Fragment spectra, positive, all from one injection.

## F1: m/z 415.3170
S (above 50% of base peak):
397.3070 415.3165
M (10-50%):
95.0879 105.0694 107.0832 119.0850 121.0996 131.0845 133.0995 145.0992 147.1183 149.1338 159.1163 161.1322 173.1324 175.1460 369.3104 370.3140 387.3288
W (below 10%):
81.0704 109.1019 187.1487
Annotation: The ion is C27H43O3+. This scan alone may not settle the call. Retention 3.1 min.

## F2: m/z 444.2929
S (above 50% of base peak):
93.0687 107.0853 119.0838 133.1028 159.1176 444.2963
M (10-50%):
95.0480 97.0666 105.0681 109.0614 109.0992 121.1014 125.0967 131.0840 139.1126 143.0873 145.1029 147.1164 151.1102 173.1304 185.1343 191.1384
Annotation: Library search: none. No confident formula. Low-mass fragments fit 125.0967 C8H13O+, 107.0853 C8H11+, 93.0687 C7H9+. Retention 3.1 min.

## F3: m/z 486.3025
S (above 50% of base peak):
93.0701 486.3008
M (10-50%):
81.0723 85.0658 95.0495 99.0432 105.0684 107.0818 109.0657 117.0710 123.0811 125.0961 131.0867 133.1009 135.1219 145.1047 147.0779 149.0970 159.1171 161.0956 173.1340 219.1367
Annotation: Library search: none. No confident formula. Low-mass fragments fit 125.0961 C8H13O+, 95.0495 C6H7O+, 93.0701 C7H9+. Retention 3.2 min.

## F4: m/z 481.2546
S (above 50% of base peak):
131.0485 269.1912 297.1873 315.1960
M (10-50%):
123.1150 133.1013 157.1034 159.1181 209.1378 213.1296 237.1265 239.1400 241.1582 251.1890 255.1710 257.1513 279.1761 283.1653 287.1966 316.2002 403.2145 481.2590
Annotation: The ion is C29H37O6+. This scan alone may not settle the call. Retention 3.3 min.

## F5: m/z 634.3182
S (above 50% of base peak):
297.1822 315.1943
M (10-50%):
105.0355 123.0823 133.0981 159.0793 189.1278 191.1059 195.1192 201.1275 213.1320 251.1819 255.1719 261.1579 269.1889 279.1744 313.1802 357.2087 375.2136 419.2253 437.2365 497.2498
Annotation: Likely formula C33H44O11 ([M+NH4]+, ion C33H48NO11+). Retention 3.3 min.
Peaks: 159.0793 C11H11O+; 189.1278 C13H17O+; 191.1059 C12H15O2+; 201.1275 C14H17O+; 269.1889 C19H25O+; 279.1744 C20H23O+; 313.1802 C20H25O3+; 315.1943 C20H27O3+; 357.2087 C15H33O9+; 375.2136 C22H31O5+; 419.2253 C20H35O9+; 437.2365 C20H37O10+; 497.2498 C29H37O7+

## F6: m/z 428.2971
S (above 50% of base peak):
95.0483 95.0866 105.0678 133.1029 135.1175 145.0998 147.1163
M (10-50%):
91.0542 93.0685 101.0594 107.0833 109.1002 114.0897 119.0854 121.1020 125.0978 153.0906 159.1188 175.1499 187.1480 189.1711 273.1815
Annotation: Tentative composition C23H42NO6+. Retention 3.4 min.

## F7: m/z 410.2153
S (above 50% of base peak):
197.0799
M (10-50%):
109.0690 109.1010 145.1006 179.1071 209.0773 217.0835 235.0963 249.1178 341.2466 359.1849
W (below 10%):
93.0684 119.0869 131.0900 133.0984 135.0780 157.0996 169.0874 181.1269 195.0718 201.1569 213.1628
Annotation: Tentative composition C21H32NO7+. Retention 3.4 min.
Peaks: 109.1010 C8H13+; 179.1071 C11H15O2+; 197.0799 C10H13O4+; 213.1628 C16H21+; 235.0963 C13H15O4+

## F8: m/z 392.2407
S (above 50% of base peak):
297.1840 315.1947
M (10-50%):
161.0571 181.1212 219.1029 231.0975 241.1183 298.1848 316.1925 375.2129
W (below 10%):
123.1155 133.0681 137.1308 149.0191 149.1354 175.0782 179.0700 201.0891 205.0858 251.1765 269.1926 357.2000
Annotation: Likely formula C22H30O5 ([M+NH4]+, ion C22H34NO5+). This scan alone may not settle the call. Retention 3.5 min.
Peaks: 179.0700 C10H11O3+; 181.1212 C11H17O2+; 205.0858 C12H13O3+; 297.1840 C20H25O2+ (C2H9NO3 lost); 315.1947 C20H27O3+ (C2H7NO2 lost)

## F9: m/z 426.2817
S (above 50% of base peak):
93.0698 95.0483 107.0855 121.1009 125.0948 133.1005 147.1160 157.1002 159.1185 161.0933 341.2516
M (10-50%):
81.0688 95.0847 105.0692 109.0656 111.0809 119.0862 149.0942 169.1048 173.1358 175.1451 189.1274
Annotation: Tentative composition C23H40NO6+. Retention 3.6 min.

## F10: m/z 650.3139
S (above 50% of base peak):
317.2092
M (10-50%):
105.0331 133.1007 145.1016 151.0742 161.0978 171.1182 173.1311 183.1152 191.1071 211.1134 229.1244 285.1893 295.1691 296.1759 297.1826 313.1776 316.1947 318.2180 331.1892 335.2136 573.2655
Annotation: Tentative composition C33H48NO12+. Retention 3.6 min.
Peaks: 105.0331 C7H5O+; 151.0742 C9H11O2+; 173.1311 C13H17+; 183.1152 C14H15+; 191.1071 C12H15O2+; 295.1691 C20H23O2+; 296.1759 C20H24O2+•; 297.1826 C20H25O2+; 313.1776 C20H25O3+; 317.2092 C20H29O3+; 318.2180 C20H30O3+•; 331.1892 C20H27O4+; 573.2655 C31H41O10+ (C2H7NO2 lost)

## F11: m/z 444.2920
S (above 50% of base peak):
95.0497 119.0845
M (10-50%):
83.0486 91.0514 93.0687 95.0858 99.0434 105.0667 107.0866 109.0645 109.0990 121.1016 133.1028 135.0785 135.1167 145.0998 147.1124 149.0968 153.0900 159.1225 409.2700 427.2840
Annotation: The ion is C23H42NO7+. This ion alone may not settle the call. Retention 3.6 min.

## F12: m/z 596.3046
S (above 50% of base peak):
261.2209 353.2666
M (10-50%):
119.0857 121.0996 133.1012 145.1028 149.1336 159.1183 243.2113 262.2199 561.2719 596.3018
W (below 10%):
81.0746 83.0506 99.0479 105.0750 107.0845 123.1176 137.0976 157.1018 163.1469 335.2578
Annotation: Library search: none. No confident formula. Precursor loses H2O + NH3 to 561.2719. Low-mass fragments fit 163.1469 C12H19+, 119.0857 C9H11+, 107.0845 C8H11+. Retention 3.7 min.

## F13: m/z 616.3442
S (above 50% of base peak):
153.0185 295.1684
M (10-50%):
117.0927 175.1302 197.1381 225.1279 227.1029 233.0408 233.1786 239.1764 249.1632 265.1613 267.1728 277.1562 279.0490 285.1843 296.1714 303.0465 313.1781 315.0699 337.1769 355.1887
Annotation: Tentative composition C34H50NO9+. Retention 3.7 min.
Peaks: 153.0185 C7H5O4+; 225.1279 C16H17O+; 249.1632 C19H21+; 267.1728 C19H23O+; 277.1562 C20H21O+; 279.0490 C13H11O7+; 285.1843 C19H25O2+; 295.1684 C20H23O2+; 313.1781 C20H25O3+; 315.0699 C13H15O9+; 337.1769 C22H25O3+; 355.1887 C22H27O4+

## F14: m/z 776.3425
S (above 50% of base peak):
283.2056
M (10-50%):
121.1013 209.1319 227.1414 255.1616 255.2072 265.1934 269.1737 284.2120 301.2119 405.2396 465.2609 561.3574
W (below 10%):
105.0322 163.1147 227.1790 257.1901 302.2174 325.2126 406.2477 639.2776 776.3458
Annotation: Tentative composition C39H54NO15+. This scan alone may not settle the call. Retention 3.7 min.
Peaks: 105.0322 C7H5O+; 209.1319 C16H17+; 227.1414 C16H19O+; 227.1790 C17H23+; 255.1616 C17H21NO+•; 257.1901 C18H25O+; 265.1934 C20H25+; 269.1737 C15H25O4+; 283.2056 C20H27O+; 284.2120 C20H28O+•; 405.2396 C27H33O3+; 465.2609 C29H37O5+; 561.3574 C36H49O5+; 639.2776 C35H43O11+; 776.3458 precursor

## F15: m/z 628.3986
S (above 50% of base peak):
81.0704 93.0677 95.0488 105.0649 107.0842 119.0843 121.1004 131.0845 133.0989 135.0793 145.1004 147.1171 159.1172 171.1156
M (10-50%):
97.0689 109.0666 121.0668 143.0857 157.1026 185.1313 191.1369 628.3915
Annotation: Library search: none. No confident formula. Low-mass fragments fit 171.1156 C13H15+, 143.0857 C11H11+, 131.0845 C10H11+, 119.0843 C9H11+, 105.0649 C3H9N2O2+, 81.0704 C6H9+. Retention 3.7 min.

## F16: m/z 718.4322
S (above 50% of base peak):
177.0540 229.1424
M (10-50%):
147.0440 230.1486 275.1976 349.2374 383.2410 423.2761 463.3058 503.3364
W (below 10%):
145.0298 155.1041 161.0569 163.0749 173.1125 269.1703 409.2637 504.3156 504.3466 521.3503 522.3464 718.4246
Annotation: Likely formula C36H60O13 ([M+NH4]+, ion C36H64NO13+). Retention 3.7 min.
Peaks: 147.0440 C9H7O2+; 163.0749 C10H11O2+; 177.0540 C10H9O3+; 229.1424 C12H21O4+; 349.2374 C21H33O4+; 383.2410 C21H35O6+; 463.3058 C27H43O6+; 504.3156 C25H46NO9+

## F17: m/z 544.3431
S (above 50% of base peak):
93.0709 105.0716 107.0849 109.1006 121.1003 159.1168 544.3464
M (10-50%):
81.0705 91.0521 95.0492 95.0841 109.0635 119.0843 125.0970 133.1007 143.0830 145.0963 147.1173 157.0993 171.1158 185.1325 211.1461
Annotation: Tentative composition C28H50NO9+. Retention 3.8 min.
Peaks: 81.0705 C6H9+; 95.0492 C6H7O+; 107.0849 C8H11+; 109.1006 C8H13+; 119.0843 C9H11+; 171.1158 C13H15+; 185.1325 C14H17+; 544.3464 precursor

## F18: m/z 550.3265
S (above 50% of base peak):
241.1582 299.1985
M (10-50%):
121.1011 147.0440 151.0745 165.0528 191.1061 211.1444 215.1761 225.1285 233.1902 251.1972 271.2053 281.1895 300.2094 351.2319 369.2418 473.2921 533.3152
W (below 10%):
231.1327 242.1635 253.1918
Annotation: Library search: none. No confident formula. Retention 3.8 min.

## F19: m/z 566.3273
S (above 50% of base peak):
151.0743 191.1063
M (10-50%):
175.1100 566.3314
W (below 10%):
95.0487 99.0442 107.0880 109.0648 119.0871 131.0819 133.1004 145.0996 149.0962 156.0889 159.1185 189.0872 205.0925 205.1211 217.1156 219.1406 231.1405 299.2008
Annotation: Tentative composition C28H49NNaO9+. This ion alone may not settle the call. Retention 3.8 min.
Peaks: 95.0487 C6H7O+; 99.0442 C5H7O2+; 109.0648 C7H9O+; 149.0962 C10H13O+; 151.0743 C9H11O2+; 189.0872 C10H14NaO2+; 191.1063 C12H15O2+; 205.1211 C13H17O2+; 299.2008 C20H27O2+; 566.3314 precursor

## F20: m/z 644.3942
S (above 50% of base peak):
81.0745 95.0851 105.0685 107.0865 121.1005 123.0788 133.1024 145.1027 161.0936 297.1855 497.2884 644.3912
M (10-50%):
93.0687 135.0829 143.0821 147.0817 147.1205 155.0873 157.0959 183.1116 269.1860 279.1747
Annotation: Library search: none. No confident formula. Low-mass fragments fit 95.0851 C7H11+, 93.0687 C7H9+. Retention 3.9 min.

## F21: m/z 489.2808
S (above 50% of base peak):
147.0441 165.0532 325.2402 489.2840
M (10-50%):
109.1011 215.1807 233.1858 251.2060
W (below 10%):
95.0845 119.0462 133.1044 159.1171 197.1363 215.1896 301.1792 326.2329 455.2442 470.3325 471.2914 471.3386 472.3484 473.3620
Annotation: Tentative composition C28H41O7+. Retention 3.9 min.
Peaks: 95.0845 C7H11+; 109.1011 C8H13+; 147.0441 C9H7O2+; 165.0532 C9H9O3+; 301.1792 C19H25O3+; 455.2442 C27H35O6+ (CH6O lost); 489.2840 precursor

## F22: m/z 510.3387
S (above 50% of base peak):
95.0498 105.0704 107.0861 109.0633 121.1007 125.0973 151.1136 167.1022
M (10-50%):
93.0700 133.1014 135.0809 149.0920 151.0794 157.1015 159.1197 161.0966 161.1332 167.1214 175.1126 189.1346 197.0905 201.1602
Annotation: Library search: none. No confident formula. Low-mass fragments fit 157.1015 C12H13+, 135.0809 C9H11O+, 107.0861 C8H11+, 105.0704 C8H9+, 95.0498 C6H7O+, 93.0700 C7H9+. Retention 3.9 min.

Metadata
Source given for the study: eudicotyledons
Acquired on: Maxis II q-TOF
Preparation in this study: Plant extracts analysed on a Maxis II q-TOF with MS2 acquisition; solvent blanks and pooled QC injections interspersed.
Data set: Various plant parts
